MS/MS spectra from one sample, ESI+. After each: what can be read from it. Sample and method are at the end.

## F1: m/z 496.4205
+++ (above 33% of base peak): 283.1747 [C12H27O7+]; 133.0856; 89.0594
++ (8-33%): 177.1115; 284.1755; 134.0889
+ (below 8%): 239.1490 [C10H23O6+]; 90.0626; 88.0469; 415.0314; 496.4206 [precursor]; 135.0883; 195.1239; 57.0699; 86.0604
Likely formula C26H54O7 ([M+NH4]+, ion C26H58NO7+). Likely class: Organooxygen compounds. Confidence 0.90. Observed at 368 s.
Candidates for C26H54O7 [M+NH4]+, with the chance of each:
3,6,9,12,15,18-Hexaoxadotriacontan-1-ol, CCCCCCCCCCCCCCOCCOCCOCCOCCOCCOCCO (0.30)
CCCCCCCCCCCCC(C)OCCOCCOCCOCCOCCOCCO (in silico) (0.07)
not listed (0.63)

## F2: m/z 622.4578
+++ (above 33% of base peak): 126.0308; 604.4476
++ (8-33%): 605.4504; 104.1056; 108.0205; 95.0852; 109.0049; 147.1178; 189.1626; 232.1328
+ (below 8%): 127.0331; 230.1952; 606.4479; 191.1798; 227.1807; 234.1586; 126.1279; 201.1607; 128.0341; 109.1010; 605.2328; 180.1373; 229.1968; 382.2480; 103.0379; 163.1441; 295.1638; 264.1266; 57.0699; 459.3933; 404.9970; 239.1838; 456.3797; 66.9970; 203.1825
Losses from the precursor: H2O to 604.4476. Low-mass fragments fit 126.1279 C8H16N+, 95.0852 C7H11+. Observed at 369 s.

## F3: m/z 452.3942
+++ (above 33% of base peak): 133.0859; 89.0593; 239.1479 [C10H23O6+]
++ (8-33%): 151.0951; 240.1519; 90.0617; 177.1095; 438.3425; 368.3289; 288.6912; 435.3699; 197.2226
+ (below 8%): 87.0415; 241.1530; 195.1228 [C8H19O5+]; 91.0740; 109.0631; 178.1123; 378.2824; 332.1352; 411.0829; 85.1014; 439.3412; 239.2482; 335.8524; 240.9391
Likely formula C24H50O6 ([M+NH4]+, ion C24H54NO6+). This scan alone may not settle the call. Confidence 0.75. Observed at 375 s.
Candidates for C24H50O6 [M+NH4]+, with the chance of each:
CCCCCCCCCCCCCCOCCOCCOCCOCCOCCO (0.38)
not listed (0.62)

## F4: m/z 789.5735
+++ (above 33% of base peak): 184.0730
++ (8-33%): 86.0963 [C5H12N+]; 124.9996 [C2H6O4P+]; 185.0766
+ (below 8%): 104.1073; 186.0779; 87.0995; 98.9829; 57.0334; 89.0603; 85.0275; 59.0487
Tentative composition C42H82N2O9P+. This scan alone may not settle the call. Confidence 0.70. Observed at 377 s.

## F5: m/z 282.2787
+++ (above 33% of base peak): 55.0538 [C4H7+]
++ (8-33%): 105.0681; 57.0337 [C3H5O+]
+ (below 8%): 69.2341
Ion formula C18H36NO+; adduct and structure open. Confidence 1.00. Observed at 377 s.

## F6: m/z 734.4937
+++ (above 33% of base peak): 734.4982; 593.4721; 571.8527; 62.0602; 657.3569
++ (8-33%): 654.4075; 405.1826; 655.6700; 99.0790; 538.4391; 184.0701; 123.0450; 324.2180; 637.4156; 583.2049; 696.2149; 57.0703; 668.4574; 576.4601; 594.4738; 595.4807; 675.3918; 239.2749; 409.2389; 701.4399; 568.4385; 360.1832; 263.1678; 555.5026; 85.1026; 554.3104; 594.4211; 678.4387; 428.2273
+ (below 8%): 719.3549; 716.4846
Losses from the precursor: C2H8NO4P to 593.4721. Low-mass fragments fit 62.0602 C2H8NO+, 57.0703 C4H9+. Observed at 389 s.

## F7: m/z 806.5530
+++ (above 33% of base peak): 806.5510 [precursor]; 184.0734
++ (8-33%): 185.0735; 799.3907; 788.5402 [C42H79NO10P+ loss of H2O]; 663.8837; 207.9990 [C5H7NO6P+]
+ (below 8%): 790.3845; 801.8970; 738.4698; 78.9476; 672.3012; 286.2756; 775.5866; 675.7828; 737.8309; 511.2412; 164.0780; 774.3900; 774.5803; 665.4763; 798.0541; 789.5557; 534.4145; 584.3969; 769.5786; 777.5023; 671.3788; 737.1133
Tentative composition C42H81NO11P+. Likely class: Glycerophospholipids. Confidence 0.80. Observed at 389 s.

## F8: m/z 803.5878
+++ (above 33% of base peak): 184.0728
++ (8-33%): 86.0967 [C5H12N+]; 124.9983 [C4HN2O3+]; 72.0800 [C4H10N+]
+ (below 8%): 185.0767; 60.0809 [C3H10N+]; 95.0482 [C6H7O+]; 67.0548 [C5H7+]; 102.0900; 104.1067; 99.0436; 98.9825; 57.0703; 497.3190; 186.0763; 724.3530; 62.9810; 569.0603; 120.0814; 71.0711
Tentative composition C43H84N2O9P+. This scan alone may not settle the call. Confidence 0.70. Observed at 392 s.

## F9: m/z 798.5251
+++ (above 33% of base peak): 798.5244 [precursor]; 739.4507 [C40H68O10P+ loss of C3H9N]; 184.0723
++ (8-33%): 771.3874; 764.3652
+ (below 8%): 777.3879; 283.2625 [C18H35O2+]; 789.3739; 667.4166 [C36H62NO8P+•]; 567.3556; 769.8932; 782.5226; 762.5438; 784.8893; 700.4501 [C37H67NO9P+ loss of C6H10O]; 758.4080; 780.5524; 615.4546; 413.2703; 781.5524; 625.4780; 615.5771; 640.3486; 88.0448; 616.4402; 768.6149; 771.5461; 741.4630; 728.3618; 726.8185; 770.5328 [C42H77NO9P+ loss of CO]; 755.4155; 702.4491 [C40H65NO7P+ loss of C3H12O3]; 740.4948; 768.4996
Likely formula C43H76NO10P ([M+H]+, ion C43H77NO10P+). Likely class: Glycerophospholipids. This scan alone may not settle the call. Confidence 0.74. Observed at 394 s.

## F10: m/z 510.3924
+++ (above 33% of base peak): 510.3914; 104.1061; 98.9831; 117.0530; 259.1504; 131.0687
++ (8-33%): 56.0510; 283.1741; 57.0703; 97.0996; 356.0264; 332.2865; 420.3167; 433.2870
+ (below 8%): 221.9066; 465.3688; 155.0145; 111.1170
Tentative composition C26H57NO6P+. Observed at 397 s.

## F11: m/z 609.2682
+++ (above 33% of base peak): 531.2397 [C33H31N4O3+ loss of C2H6O3]; 559.2319 [C34H31N4O4+ loss of CH6O2]; 89.0596; 550.2579; 609.2670 [precursor]; 485.2264; 512.4042; 147.0120; 129.1286; 551.2555 [C34H35N2O5+ loss of CH2N2O]; 532.2407; 522.2523 [C33H34N2O4+•]; 549.2474 [C33H33N4O4+ loss of C2H4O2]; 505.2150; 591.2594 [C35H35N4O5+ loss of H2O]
++ (8-33%): 448.2598; 461.2231 [C31H29N2O2+]; 515.2477; 97.0653 [C6H9O+]; 71.0477; 504.2468 [C29H34N3O5+]; 413.1769; 593.1683; 486.2284; 406.2115 [C24H28N3O3+]; 488.2609; 553.3615; 499.2036; 71.0858 [C5H11+]; 381.1489 [C26H21O3+]; 459.2151; 476.2187; 593.2688; 57.0696 [C4H9+]; 243.0254; 165.1656
Tentative composition C35H37N4O6+. This scan alone may not settle the call. Confidence 0.76. Observed at 399 s.

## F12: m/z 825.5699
+++ (above 33% of base peak): 825.5703 [precursor]
++ (8-33%): 766.4963 [C40H74NNaO9P+ loss of C3H9N]; 642.5000; 184.0724; 767.5020 [C40H75NNaO9P+•]; 72.0804 [C4H10N+]
+ (below 8%): 511.2148; 808.5920; 768.5037; 325.1743; 104.1073 [C5H14NO+]; 86.0958 [C5H12N+]; 641.4755; 707.4469; 808.4467; 810.5610; 498.3638; 789.4197; 769.4944; 664.5714; 577.2443; 643.5115; 789.5562; 772.8115; 393.1474; 89.0577; 184.0219 [C5H7NNaO5+]; 729.5143; 644.5324 [C35H76NNaO5P+]; 519.2126; 634.4525; 791.5156; 87.1002; 757.5469; 767.8307; 765.9286
Tentative composition C43H83N2NaO9P+. This scan alone may not settle the call. Confidence 0.73. Observed at 402 s.

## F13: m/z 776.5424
+++ (above 33% of base peak): 184.0731
++ (8-33%): 57.0699 [C4H9+]; 86.0971 [C5H12N+]; 71.0862 [C5H11+]
+ (below 8%): 57.0336 [C3H5O+]; 104.1075 [C5H14NO+]; 268.1951; 185.0729; 307.1860; 218.0624; 277.1786 [C17H25O3+]; 165.0896; 439.1226; 120.0806; 71.0730; 314.1477; 183.1167; 109.1009; 352.1959; 85.1002; 677.3803; 776.5434 [precursor]; 328.2757; 231.1755; 341.2662; 117.0933; 80.9717; 119.0938; 376.1295
Probably PS 35:1, C41H78NO10P, as [M+H]+. Confidence 0.75. Observed at 403 s.

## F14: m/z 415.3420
+++ (above 33% of base peak): 57.0702 [C4H9+]; 59.0496 [C3H7O+]; 93.0682; 83.0850 [C6H11+]; 91.0549 [C7H7+]
++ (8-33%): 85.0268; 57.0336 [C3H5O+]; 107.0863 [C8H11+]; 146.0612; 159.1206; 173.8004
+ (below 8%): 86.0976; 59.0735
Tentative composition C24H47O5+. Confidence 0.63. Observed at 412 s.

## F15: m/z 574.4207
+++ (above 33% of base peak): 574.4182 [precursor]; 104.1059 [C5H14NO+]; 515.3455 [C26H53NaO6P+ loss of C3H9N]
++ (8-33%): 86.0960 [C5H12N+]; 516.3508; 516.3740; 105.1085; 184.0748
+ (below 8%): 556.2919; 177.1113; 307.1186; 120.0808 [C8H10N+]; 205.1078; 515.6755; 119.0845; 528.2467
A weak lead: LPC O-21:0, C29H62NO6P, [M+Na]+. Confidence 0.54. Observed at 414 s.

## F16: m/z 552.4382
+++ (above 33% of base peak): 104.1068 [C5H14NO+]
++ (8-33%): 86.0963 [C5H12N+]; 184.0730; 124.9998 [C2H6O4P+]; 60.0812 [C3H10N+]; 57.0702 [C4H9+]
+ (below 8%): 105.1083; 166.0627; 71.0714
A weak lead: LPC O-21:0, C29H62NO6P, [M+H]+. Confidence 0.68. Observed at 415 s.

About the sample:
Source: Tunicata
MS platform: 6545 Q-TOF LC/MS
Preparation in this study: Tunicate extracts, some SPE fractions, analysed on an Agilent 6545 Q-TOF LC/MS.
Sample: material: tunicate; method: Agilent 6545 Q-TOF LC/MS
Data set: South African Tunicate 2018 collection in Algoa Bay
